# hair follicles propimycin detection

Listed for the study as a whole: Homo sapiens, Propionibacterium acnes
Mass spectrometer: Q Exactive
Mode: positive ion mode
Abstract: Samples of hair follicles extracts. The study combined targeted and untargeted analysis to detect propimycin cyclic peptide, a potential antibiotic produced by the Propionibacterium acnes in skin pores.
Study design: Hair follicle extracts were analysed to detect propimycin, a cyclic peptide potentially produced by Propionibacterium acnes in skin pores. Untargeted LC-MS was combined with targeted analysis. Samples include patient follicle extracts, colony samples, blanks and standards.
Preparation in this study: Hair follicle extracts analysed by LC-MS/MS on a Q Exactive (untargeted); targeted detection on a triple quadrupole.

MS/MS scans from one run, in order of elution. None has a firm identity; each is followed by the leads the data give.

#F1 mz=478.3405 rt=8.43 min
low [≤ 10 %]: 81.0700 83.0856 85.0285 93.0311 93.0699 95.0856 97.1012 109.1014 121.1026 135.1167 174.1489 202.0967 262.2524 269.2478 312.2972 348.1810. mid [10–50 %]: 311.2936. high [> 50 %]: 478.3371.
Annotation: By mass alone: 109.1014 C8H13+, 97.1012 C7H13+, 95.0856 C7H11+, 93.0699 C7H9+, 85.0285 C4H5O2+, 83.0856 C6H11+, 81.0700 C6H9+. No confident formula. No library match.

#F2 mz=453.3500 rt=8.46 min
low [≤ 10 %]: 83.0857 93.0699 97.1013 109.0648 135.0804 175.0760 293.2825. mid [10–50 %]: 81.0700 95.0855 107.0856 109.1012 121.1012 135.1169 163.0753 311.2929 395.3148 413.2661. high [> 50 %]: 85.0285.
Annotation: By mass alone: 109.1012 C8H13+, 107.0856 C8H11+, 97.1013 C7H13+, 95.0855 C7H11+, 93.0699 C7H9+, 85.0285 C4H5O2+, 83.0857 C6H11+, 81.0700 C6H9+. No confident formula. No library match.

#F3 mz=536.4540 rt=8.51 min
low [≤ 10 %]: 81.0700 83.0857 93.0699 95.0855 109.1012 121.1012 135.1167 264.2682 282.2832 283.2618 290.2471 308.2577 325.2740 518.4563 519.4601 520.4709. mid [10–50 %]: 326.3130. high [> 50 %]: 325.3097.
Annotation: By mass alone: 95.0855 C7H11+, 81.0700 C6H9+. No confident formula. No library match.

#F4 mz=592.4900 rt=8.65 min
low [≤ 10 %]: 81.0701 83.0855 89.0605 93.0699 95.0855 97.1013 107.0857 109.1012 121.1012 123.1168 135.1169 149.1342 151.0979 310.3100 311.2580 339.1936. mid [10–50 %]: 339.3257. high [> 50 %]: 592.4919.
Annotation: By mass alone: 109.1012 C8H13+, 107.0857 C8H11+, 97.1013 C7H13+, 95.0855 C7H11+, 93.0699 C7H9+, 89.0605 C4H9O2+, 83.0855 C6H11+, 81.0701 C6H9+. Formula candidates: C36H66NO5+ 0.12. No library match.

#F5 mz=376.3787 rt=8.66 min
low [≤ 10 %]: 81.0708 83.0612 83.0856 [C6H11+] 90.0640 95.0865 97.1012 [C7H13+] 108.0737 109.0770 111.1181 124.0883 208.2090 359.3521 [C22H47O3+ (NH3 lost)] 360.3629 362.2801. mid [10–50 %]: 85.1013 [C6H13+] 99.0553. high [> 50 %]: 89.0597 107.0702 [C4H11O3+].
Annotation: Tentatively 2-(2-octadecoxyethoxy)ethanol, CCCCCCCCCCCCCCCCCCOCCOCCO or a related isomer (C22H46O3, [M+NH4]+). Confidence 0.50.
Ranked candidates for C22H46O3 [M+NH4]+: 2-(2-octadecoxyethoxy)ethanol, CCCCCCCCCCCCCCCCCCOCCOCCO 0.42 | 2-[2-(16-methylheptadecoxy)ethoxy]ethanol, CC(C)CCCCCCCCCCCCCCCOCCOCCO 0.16 | other 0.42

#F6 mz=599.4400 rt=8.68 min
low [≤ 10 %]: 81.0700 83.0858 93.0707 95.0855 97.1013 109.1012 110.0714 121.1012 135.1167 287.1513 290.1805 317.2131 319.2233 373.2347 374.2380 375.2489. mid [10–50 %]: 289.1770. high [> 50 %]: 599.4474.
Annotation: By mass alone: 109.1012 C8H13+, 97.1013 C7H13+, 95.0855 C7H11+, 93.0707 C7H9+, 83.0858 C6H11+, 81.0700 C6H9+. No confident formula. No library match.

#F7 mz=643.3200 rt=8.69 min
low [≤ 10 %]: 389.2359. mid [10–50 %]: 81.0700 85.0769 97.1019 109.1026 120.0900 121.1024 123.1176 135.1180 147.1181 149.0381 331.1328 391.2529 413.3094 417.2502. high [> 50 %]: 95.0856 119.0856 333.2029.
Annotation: By mass alone: 119.0856 C9H11+, 97.1019 C7H13+, 95.0856 C7H11+, 85.0769 C4H9N2+, 81.0700 C6H9+. No confident formula. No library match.

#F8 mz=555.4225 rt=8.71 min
low [≤ 10 %]: 81.0700 [C6H9+] 83.0855 [C6H11+] 93.0699 [C7H9+] 95.0855 [C7H11+] 97.1021 [C7H13+] 109.1012 [C8H13+] 121.1013 123.1167 135.1166 212.2011 240.2320 250.2522 264.2689 285.2414 [C17H33O3+] 299.2624 315.1944 537.5013. high [> 50 %]: 555.4228 [C30H60NaO7+ precursor].
Annotation: Likely formula C30H60O7 ([M+Na]+, ion C30H60NaO7+). Confidence 0.88.

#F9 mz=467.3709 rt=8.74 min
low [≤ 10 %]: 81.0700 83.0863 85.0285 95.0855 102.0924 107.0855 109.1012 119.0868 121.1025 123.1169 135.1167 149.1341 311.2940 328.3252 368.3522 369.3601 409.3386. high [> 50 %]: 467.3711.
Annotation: By mass alone: 109.1012 C8H13+, 107.0855 C8H11+, 95.0855 C7H11+, 85.0285 C4H5O2+, 83.0863 C6H11+, 81.0700 C6H9+. No confident formula. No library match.

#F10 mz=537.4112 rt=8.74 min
low [≤ 10 %]: 81.0700 [C6H9+] 83.0855 [C6H11+] 85.1012 [C6H13+] 93.0707 [C7H9+] 95.0855 [C7H11+] 97.1011 [C7H13+] 107.0856 [C8H11+] 109.1012 [C8H13+] 121.1012 123.1167 135.1184 264.2681 267.2672 [C18H35O+] 282.2832 283.2670 441.2171. mid [10–50 %]: 497.2785. high [> 50 %]: 537.4117 [C30H58NaO6+ precursor].
Annotation: Ion formula probably C30H58NaO6+. This ion alone may not settle the call. Confidence 0.83.

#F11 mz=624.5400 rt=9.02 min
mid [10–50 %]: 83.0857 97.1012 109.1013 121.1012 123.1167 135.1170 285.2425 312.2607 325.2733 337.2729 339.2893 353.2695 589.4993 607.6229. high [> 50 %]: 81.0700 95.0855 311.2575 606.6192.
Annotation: By mass alone: 109.1013 C8H13+, 97.1012 C7H13+, 95.0855 C7H11+, 83.0857 C6H11+, 81.0700 C6H9+. No confident formula. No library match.

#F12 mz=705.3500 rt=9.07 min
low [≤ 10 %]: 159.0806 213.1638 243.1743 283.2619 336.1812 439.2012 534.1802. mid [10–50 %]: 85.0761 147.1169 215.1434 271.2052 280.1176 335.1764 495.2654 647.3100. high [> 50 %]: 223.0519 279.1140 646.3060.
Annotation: By mass alone: 147.1169 C11H15+, 85.0761 C4H9N2+. No confident formula. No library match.

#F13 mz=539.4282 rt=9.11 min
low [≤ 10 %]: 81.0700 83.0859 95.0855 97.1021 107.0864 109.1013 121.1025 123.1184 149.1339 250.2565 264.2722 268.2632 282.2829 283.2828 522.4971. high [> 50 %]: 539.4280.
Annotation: By mass alone: 109.1013 C8H13+, 107.0864 C8H11+, 97.1021 C7H13+, 95.0855 C7H11+, 83.0859 C6H11+, 81.0700 C6H9+. No confident formula. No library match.

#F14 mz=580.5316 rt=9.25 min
mid [10–50 %]: 83.0865 [C6H11+] 93.0701 [C7H9+] 97.1012 [C7H13+] 107.0856 [C8H11+] 121.1012 123.1168 135.1170 263.2401 298.2729 [C18H36NO2+] 300.2897 [C18H38NO2+]. high [> 50 %]: 81.0701 [C6H9+] 95.0855 [C7H11+] 109.1012 [C8H13+] 262.2570 280.2630 [C18H34NO+] 282.2784 [C18H36NO+] 562.5189 [C36H68NO3+ (H2O lost)] 563.5238.
Annotation: Likely formula C36H69NO4 ([M+H]+, ion C36H70NO4+). Confidence 0.96.

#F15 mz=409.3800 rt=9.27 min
mid [10–50 %]: 107.0855 [C8H11+] 119.0854 [C9H11+] 121.1012 123.1168 135.1168 137.1325 [C10H17+] 147.1167 [C11H15+] 149.1326 [C11H17+] 161.1325 [C12H17+] 163.1481 [C12H19+] 177.1637 [C13H21+] 189.1637 [C14H21+] 191.1794 [C14H23+] 203.1796 [C15H23+]. high [> 50 %]: 81.0700 [C6H9+] 95.0855 [C7H11+] 109.1012 [C8H13+] 409.3829 [C30H49+ precursor].
Annotation: The ion is C30H49+. This scan alone may not settle the call. Confidence 0.93.

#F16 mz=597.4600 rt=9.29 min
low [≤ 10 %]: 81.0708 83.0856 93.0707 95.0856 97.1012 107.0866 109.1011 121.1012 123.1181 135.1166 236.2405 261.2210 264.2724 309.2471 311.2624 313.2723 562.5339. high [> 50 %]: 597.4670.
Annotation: By mass alone: 109.1011 C8H13+, 97.1012 C7H13+, 95.0856 C7H11+, 93.0707 C7H9+, 83.0856 C6H11+, 81.0708 C6H9+. Formula candidates: C30H66N2O7P+ 0.22. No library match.

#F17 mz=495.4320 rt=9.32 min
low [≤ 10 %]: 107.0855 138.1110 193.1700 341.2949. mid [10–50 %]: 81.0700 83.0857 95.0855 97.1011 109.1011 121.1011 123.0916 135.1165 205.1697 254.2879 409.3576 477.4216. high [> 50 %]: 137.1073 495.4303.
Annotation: Mass differences fit H2O to 477.4216. Formula candidates: C33H55N2O+ 0.78. If right, neutral C33H54N2O, [M+H]+. Under C33H55N2O+: fragment formulas: 477.4216 C33H53N2+, 409.3576 C28H45N2+, 341.2949 C23H37N2+, 205.1697 C13H21N2+, 193.1700 C12H21N2+, 137.1073 C8H13N2+, 123.0916 C7H11N2+, 109.1011 C8H13+, 107.0855 C8H11+, 97.1011 C7H13+, 95.0855 C7H11+, 83.0857 C6H11+, 81.0700 C6H9+. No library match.

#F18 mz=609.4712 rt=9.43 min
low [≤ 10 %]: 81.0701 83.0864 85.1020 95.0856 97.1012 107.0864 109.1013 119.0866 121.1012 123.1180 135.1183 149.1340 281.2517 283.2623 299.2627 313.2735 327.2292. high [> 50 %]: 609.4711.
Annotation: By mass alone: 109.1013 C8H13+, 107.0864 C8H11+, 97.1012 C7H13+, 95.0856 C7H11+, 85.1020 C6H13+, 83.0864 C6H11+, 81.0701 C6H9+. No confident formula. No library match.

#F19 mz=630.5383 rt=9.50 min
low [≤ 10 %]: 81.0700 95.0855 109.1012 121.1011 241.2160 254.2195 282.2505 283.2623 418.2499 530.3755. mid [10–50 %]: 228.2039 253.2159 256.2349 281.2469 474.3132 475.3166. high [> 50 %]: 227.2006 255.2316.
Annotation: By mass alone: 109.1012 C8H13+, 95.0855 C7H11+, 81.0700 C6H9+. No confident formula. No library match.

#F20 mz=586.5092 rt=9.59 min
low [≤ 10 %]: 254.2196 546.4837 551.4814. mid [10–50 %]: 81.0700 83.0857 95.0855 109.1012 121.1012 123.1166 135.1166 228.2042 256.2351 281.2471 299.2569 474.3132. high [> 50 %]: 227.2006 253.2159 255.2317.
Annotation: By mass alone: 109.1012 C8H13+, 95.0855 C7H11+, 83.0857 C6H11+, 81.0700 C6H9+. No confident formula. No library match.

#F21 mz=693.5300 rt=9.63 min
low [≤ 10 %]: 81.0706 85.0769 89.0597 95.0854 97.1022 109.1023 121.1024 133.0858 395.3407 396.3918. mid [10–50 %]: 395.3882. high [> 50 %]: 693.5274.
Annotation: By mass alone: 95.0854 C7H11+, 89.0597 C4H9O2+, 81.0706 C6H9+. No confident formula. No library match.

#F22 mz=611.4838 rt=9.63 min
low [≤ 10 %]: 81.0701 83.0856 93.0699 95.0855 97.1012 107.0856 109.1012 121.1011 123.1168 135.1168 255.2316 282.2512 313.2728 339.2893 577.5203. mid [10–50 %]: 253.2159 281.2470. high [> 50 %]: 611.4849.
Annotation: By mass alone: 109.1012 C8H13+, 107.0856 C8H11+, 97.1012 C7H13+, 95.0855 C7H11+, 93.0699 C7H9+, 83.0856 C6H11+, 81.0701 C6H9+. No confident formula. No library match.

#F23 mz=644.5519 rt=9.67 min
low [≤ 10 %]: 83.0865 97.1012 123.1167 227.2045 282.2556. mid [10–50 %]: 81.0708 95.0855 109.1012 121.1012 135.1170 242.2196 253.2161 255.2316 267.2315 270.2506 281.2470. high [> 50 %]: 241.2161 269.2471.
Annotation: By mass alone: 109.1012 C8H13+, 97.1012 C7H13+, 95.0855 C7H11+, 83.0865 C6H11+, 81.0708 C6H9+. No confident formula. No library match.

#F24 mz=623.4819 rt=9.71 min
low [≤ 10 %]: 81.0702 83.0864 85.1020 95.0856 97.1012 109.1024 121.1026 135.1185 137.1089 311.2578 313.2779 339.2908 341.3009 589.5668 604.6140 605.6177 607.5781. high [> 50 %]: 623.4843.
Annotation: By mass alone: 97.1012 C7H13+, 95.0856 C7H11+, 85.1020 C6H13+, 83.0864 C6H11+, 81.0702 C6H9+. No confident formula. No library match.

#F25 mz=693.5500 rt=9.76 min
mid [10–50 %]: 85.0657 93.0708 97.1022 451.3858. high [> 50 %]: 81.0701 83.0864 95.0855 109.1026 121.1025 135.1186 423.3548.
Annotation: By mass alone: 95.0855 C7H11+, 93.0708 C7H9+, 85.0657 C5H9O+, 83.0864 C6H11+, 81.0701 C6H9+. No confident formula. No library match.
